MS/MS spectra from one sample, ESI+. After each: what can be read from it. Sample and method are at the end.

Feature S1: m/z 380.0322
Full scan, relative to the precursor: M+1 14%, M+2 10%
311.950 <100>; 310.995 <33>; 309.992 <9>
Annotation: Likely inorganic or metal-containing ion. This scan alone may not settle the call. Elutes at 34.4 min. Energy setting: 35.

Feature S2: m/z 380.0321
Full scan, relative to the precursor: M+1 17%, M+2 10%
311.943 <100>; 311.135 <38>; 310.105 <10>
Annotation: Likely inorganic or metal-containing ion. This scan alone may not settle the call. Elutes at 34.5 min. Energy setting: 35.

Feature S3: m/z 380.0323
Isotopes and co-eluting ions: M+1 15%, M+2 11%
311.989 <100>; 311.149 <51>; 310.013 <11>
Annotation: Likely inorganic or metal-containing ion. This scan alone may not settle the call. Elutes at 34.4 min. Energy setting: 35.

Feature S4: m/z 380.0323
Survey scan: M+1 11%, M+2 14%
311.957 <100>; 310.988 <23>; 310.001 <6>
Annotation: Likely inorganic or metal-containing ion. This scan alone may not settle the call. Elutes at 34.6 min. Energy setting: 35.

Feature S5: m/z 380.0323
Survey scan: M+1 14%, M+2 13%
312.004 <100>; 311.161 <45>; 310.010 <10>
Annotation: Likely inorganic or metal-containing ion. This scan alone may not settle the call. Elutes at 34.3 min. Energy setting: 35.

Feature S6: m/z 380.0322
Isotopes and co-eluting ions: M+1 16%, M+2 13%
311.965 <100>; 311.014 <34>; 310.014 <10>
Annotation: Likely inorganic or metal-containing ion. This scan alone may not settle the call. Elutes at 34.6 min. Energy setting: 35.

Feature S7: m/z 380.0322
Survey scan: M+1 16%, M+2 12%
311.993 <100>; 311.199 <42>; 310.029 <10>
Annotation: Likely inorganic or metal-containing ion. This scan alone may not settle the call. Elutes at 34.5 min. Energy setting: 35.

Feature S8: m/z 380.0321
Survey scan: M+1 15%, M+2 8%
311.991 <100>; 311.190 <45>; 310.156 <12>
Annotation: Likely inorganic or metal-containing ion. This scan alone may not settle the call. Elutes at 34.7 min. Energy setting: 35.

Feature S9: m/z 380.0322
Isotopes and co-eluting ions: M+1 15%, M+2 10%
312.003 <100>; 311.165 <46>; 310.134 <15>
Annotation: Likely inorganic or metal-containing ion. This scan alone may not settle the call. Elutes at 34.7 min. Energy setting: 35.

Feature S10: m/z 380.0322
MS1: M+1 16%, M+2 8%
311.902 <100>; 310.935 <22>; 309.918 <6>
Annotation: Likely inorganic or metal-containing ion. Elutes at 34.3 min. Energy setting: 35.

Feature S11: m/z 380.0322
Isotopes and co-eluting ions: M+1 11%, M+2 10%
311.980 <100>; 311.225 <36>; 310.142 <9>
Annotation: Likely inorganic or metal-containing ion. This scan alone may not settle the call. Elutes at 34.6 min. Energy setting: 35.

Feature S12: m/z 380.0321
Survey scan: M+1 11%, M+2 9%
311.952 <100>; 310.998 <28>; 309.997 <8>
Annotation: Likely inorganic or metal-containing ion. This scan alone may not settle the call. Elutes at 34.3 min. Energy setting: 35.

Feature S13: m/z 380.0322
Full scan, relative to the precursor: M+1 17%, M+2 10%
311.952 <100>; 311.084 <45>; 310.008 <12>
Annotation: Likely inorganic or metal-containing ion. This scan alone may not settle the call. Elutes at 34.5 min. Energy setting: 35.

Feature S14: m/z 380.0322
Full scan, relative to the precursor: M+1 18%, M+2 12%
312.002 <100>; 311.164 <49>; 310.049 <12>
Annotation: Likely inorganic or metal-containing ion. This scan alone may not settle the call. Elutes at 34.5 min. Energy setting: 35.

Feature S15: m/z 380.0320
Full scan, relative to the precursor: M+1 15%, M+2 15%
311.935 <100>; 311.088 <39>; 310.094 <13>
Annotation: Likely inorganic or metal-containing ion. This scan alone may not settle the call. Elutes at 34.7 min. Energy setting: 35.

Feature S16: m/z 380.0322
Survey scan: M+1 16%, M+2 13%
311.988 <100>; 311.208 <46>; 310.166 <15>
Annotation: Likely inorganic or metal-containing ion. This scan alone may not settle the call. Elutes at 34.8 min. Energy setting: 35.

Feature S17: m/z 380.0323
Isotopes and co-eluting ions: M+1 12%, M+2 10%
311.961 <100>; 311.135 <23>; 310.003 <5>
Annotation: Likely inorganic or metal-containing ion. This scan alone may not settle the call. Elutes at 34.4 min. Energy setting: 35.

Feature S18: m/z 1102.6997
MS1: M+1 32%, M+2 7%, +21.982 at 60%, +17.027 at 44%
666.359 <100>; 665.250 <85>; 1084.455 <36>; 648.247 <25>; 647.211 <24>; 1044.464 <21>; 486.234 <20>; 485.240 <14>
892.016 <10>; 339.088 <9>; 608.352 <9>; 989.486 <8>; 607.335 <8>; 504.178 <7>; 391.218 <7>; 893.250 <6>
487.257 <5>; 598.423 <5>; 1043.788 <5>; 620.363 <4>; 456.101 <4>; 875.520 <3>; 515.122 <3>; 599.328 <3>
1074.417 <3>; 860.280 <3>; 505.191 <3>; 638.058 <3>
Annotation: [M+H]+ of C60H92N8O11; a weak lead is Aureobasidin A, CCC(C)C1NC(=O)C2CCCN2C(=O)C(Cc2ccccc2)N(C)C(=O)C(Cc2ccccc2)NC(=O)C(C(C)C)N(C)C(=O)C(C(C)CC)OC(=O)C(C(C)(C)O)N(C)C(=O)C(CC(C)C)NC(=O)C(C(C)C)N(C)C1=O or something close to it. The selected precursor is its M+1 isotope peak. Elutes at 34.2 min. Energy setting: 35.

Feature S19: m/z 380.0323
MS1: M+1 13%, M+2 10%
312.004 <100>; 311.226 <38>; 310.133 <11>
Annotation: Likely inorganic or metal-containing ion. This scan alone may not settle the call. Elutes at 34.3 min. Energy setting: 35.

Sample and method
Study organism: Spinacia oleracea
MS platform: LTQ-FT (Thermo Fisher Scientific)
Run details: organism: Spinacia oleracea; treatment: no film; cultivar: Nihon; tissue: leaf
